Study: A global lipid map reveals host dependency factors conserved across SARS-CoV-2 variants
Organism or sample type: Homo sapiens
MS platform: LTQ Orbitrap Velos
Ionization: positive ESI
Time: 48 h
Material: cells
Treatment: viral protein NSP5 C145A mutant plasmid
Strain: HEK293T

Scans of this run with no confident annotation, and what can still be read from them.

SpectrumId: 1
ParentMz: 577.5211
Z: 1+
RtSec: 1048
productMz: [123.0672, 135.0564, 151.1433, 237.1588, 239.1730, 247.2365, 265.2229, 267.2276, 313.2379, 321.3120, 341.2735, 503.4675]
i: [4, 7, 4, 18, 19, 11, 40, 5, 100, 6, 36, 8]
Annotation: Ion formula C37H69O4+; adduct and structure open. A better scan would help confirm this. Much of the strong signal is not assigned to this ion.

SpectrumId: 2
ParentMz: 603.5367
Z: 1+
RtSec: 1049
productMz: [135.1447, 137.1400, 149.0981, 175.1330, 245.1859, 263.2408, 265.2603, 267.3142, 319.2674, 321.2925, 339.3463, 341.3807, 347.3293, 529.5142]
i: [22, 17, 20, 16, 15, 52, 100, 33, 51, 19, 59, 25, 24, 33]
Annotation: Tentative composition C39H71O4+. Much of the strong signal is not assigned to this ion.

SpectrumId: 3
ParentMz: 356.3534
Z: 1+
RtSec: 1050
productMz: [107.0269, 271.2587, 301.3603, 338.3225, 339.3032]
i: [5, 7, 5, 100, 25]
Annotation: Ion formula C22H46NO2+; adduct and structure open. A better scan would help confirm this. Much of the strong signal is not assigned to this ion.
